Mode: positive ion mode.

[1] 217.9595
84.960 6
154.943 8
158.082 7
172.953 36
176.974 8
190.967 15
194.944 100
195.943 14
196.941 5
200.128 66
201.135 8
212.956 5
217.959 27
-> Reads as inorganic or metal-containing ion. Retention 1.6 min.

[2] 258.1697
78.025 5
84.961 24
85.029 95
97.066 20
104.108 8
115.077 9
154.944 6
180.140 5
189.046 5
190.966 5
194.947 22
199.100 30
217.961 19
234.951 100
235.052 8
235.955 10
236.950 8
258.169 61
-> Ion formula C13H24NO4+; adduct and structure open. Some main peaks are unassigned, so the spectrum may be mixed. Retention 1.6 min.

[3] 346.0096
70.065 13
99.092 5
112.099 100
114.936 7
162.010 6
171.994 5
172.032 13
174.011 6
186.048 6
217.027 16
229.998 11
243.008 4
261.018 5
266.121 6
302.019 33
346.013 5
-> Losses from the precursor: CO2 to 302.019. By mass alone: 99.092 C5H11N2+, 70.065 C4H8N+. Retention 1.6 min.

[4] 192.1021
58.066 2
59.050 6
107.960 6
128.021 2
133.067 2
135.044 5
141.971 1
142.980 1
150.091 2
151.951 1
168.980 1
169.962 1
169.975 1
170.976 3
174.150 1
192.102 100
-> Ion formula probably C11H14NO2+. Retention 1.8 min.

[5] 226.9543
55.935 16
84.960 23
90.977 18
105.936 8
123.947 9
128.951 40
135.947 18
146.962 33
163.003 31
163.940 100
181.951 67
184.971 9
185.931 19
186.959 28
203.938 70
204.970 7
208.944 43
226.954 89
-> Reads as inorganic or metal-containing ion. Retention 1.6 min.

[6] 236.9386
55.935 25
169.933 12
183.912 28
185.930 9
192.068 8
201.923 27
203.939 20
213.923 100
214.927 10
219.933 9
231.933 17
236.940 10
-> Reads as inorganic or metal-containing ion. Retention 1.8 min.

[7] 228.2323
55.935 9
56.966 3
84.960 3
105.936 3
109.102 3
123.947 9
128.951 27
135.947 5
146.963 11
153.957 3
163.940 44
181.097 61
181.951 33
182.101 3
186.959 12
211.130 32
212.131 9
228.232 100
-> Reads as inorganic or metal-containing ion. A better scan would help confirm this. Retention 1.7 min.

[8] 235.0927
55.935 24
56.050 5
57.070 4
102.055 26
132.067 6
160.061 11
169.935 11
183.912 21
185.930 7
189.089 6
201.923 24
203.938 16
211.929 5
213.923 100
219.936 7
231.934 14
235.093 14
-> Ion formula probably C11H16NaO4+. A better scan would help confirm this. Some main peaks are unassigned, so the spectrum may be mixed. Retention 1.8 min.

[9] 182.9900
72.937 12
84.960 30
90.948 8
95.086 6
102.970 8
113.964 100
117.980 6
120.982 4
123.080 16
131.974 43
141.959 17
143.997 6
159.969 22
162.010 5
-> Reads as inorganic or metal-containing ion. Retention 1.7 min.

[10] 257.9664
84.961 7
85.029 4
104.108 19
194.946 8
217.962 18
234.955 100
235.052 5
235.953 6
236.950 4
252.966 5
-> Reads as inorganic or metal-containing ion. Retention 1.6 min.

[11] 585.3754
84.081 6 C5H10N+
102.091 100 C5H12NO+
123.118 11
128.108 4 C7H14NO+
145.051 5
202.111 36 C12H14N2O+•
203.113 5
284.189 10 C18H24N2O+•
585.373 28 C30H53N2O9+ (precursor)
-> Ion formula probably C30H53N2O9+. Retention 1.7 min.
Candidates for C30H52N2O9 [M+H]+, with the chance of each: 10% CC1(C)CC(OC(=O)CCC(=O)OC2CC(C)(C)N(CCOC(=O)CCC(=O)O)C(C)(C)C2)CC(C)(C)N1CCO (in silico); 90% not listed

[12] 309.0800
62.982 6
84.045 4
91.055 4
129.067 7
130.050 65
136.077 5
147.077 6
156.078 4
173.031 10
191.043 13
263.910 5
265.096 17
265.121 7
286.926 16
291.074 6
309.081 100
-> By mass alone: 130.050 C5H8NO3+, 91.055 C7H7+, 84.045 C4H6NO+. Retention 1.5 min.

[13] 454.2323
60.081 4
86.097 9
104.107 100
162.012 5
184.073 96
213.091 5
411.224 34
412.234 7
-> By mass alone: 104.107 C5H14NO+, 86.097 C5H12N+. Retention 1.6 min.

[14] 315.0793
56.050 4 C3H6N+
81.070 5 C6H9+
84.081 5 C5H10N+
100.076 14 C5H10NO+
102.091 100 C5H12NO+
116.072 5 C5H10NO2+
123.118 27
198.152 17
232.931 11
250.941 5
297.127 4
315.079 74 C10H16N2NaO8+ (precursor)
-> Likely EDTA, O=C(O)CN(CCN(CC(=O)O)CC(=O)O)CC(=O)O (C10H16N2O8, [M+Na]+). Class: Carboxylic acids and derivatives. A better scan would help confirm this. Retention 1.7 min.
Candidates for C10H16N2O8 [M+Na]+, with the chance of each: 78% EDTA, O=C(O)CN(CCN(CC(=O)O)CC(=O)O)CC(=O)O; 4% O=CC(O)N(CCN(CC(=O)O)CC(=O)O)CC(=O)O; 18% not listed

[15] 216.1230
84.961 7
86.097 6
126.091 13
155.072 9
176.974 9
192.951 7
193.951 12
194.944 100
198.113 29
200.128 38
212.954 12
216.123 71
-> Ion formula C10H18NO4+; adduct and structure open. A better scan would help confirm this. Retention 1.6 min.

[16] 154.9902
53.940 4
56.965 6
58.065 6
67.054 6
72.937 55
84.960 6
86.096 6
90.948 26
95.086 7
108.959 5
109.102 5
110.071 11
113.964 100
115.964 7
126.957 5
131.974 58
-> Reads as inorganic or metal-containing ion. Retention 1.8 min.

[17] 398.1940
57.070 16 C4H9+
71.086 31 C5H11+
81.885 6
85.102 27 C6H13+
86.097 11 C5H12N+
95.086 7 C7H11+
101.061 24
104.107 100 C5H14NO+
105.111 8
111.045 20 C6H7O2+
123.017 7
129.056 35 C9H7N+•
147.067 30 C9H9NO+•
184.073 90 C5H15NO4P+
218.234 8
238.277 5
316.688 6
342.708 6
-> Tentatively the lipid LPC 8:1;O (C16H32NO8P, [M+H]+). Retention 1.6 min.

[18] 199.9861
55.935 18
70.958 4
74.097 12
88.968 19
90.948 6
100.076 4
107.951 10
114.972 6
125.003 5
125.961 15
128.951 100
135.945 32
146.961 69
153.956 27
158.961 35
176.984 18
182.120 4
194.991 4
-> Reads as inorganic or metal-containing ion. Retention 1.8 min.

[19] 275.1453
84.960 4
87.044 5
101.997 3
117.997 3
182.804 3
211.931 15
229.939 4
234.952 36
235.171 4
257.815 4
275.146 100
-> Reads as inorganic or metal-containing ion. A better scan would help confirm this. Retention 1.6 min.

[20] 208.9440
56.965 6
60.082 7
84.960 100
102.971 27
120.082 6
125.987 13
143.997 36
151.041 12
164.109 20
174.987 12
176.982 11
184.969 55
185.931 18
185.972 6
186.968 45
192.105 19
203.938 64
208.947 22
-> Reads as inorganic or metal-containing ion. Retention 1.6 min.

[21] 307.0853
65.039 3 C5H5+
93.033 5 C6H5O+
108.044 2 C6H6NO+
120.044 9 C7H6NO+
122.071 3 C6H8N3+
123.079 12 C6H9N3+•
124.087 38 C6H10N3+
125.091 2
136.039 12 C7H6NO2+
138.055 4 C7H8NO2+
148.051 11 C7H6N3O+
184.006 25 C7H6NO3S+
185.010 2
204.044 42 C6H10N3O3S+
205.047 4
241.108 15 C13H13N4O+
242.111 2
307.085 100 C13H15N4O3S+ (precursor)
-> Likely Cc1cc(C)nc(NS(=O)(=O)c2ccc(NC=O)cc2)n1 (C13H14N4O3S, [M+H]+). Class: Benzene and substituted derivatives. Retention 1.8 min.
Candidates for C13H14N4O3S [M+H]+, with the chance of each: 73% Cc1cc(C)nc(NS(=O)(=O)c2ccc(NC=O)cc2)n1; 27% not listed

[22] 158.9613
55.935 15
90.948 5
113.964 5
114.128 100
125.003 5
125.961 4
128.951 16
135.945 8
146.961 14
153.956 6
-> Reads as inorganic or metal-containing ion. Retention 1.6 min.

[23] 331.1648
224.107 10 C15H14NO+
236.107 4 C16H14NO+
239.117 26 C15H15N2O+
240.100 4 C15H14NO2+
240.122 4
254.117 100 C16H16NO2+
255.120 22
281.128 7 C17H17N2O2+
282.111 17 C17H16NO3+
296.127 11 C18H18NO3+
299.138 14 C17H19N2O3+
331.164 15 C18H23N2O4+ (precursor)
-> Likely formula C18H22N2O4 ([M+H]+, ion C18H23N2O4+). Retention 1.8 min.

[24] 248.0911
60.082 4
84.044 49 C4H6NO+
91.054 22 C7H7+
102.055 14 C4H8NO2+
124.088 4
130.050 100 C5H8NO3+
136.076 13 C8H10NO+
146.061 5
185.930 11
188.071 15 C11H10NO2+
203.938 34
208.947 32
226.954 57
230.138 13
-> Ion formula probably C13H14NO4+. Class: Carboxylic acids and derivatives. Retention 1.5 min.
Candidates, with the chance of each: 30% N-Phenylacetylglutamic acid, O=C(O)CCC(NC(=O)Cc1ccccc1)C(=O)O as [M+H-H2O]+; 5% 5-oxo-1-(2-phenylacetyl)pyrrolidine-2-carboxylic acid, O=C(O)C1CCC(=O)N1C(=O)Cc1ccccc1 as [M+H]+; 65% not listed

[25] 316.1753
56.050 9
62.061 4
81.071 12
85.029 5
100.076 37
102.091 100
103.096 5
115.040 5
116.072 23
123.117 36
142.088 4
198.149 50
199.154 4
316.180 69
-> Tentative formulas, best first: C15H26NO6+ (score 0.71, explains 69%). If C15H26NO6+: fragment formulas: 198.149 C11H20NO2+, 123.117 C9H15+, 115.040 C5H7O3+, 102.091 C5H12NO+, 100.076 C5H10NO+, 85.029 C4H5O2+, 81.071 C6H9+, 62.061 C2H8NO+, 56.050 C3H6N+. Retention 1.7 min.

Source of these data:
Organism or sample type: Homo sapiens
MS platform: Q Exactive
Preparation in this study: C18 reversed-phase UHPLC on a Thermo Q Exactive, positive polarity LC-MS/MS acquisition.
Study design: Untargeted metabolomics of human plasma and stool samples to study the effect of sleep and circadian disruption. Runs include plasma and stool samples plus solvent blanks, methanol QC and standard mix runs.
Material: blood plasma
Method: C18 RP-UHPLC, positive mode, Q Exactive
Title: ONR HumanStudy
Tags: Sleep
MassIVE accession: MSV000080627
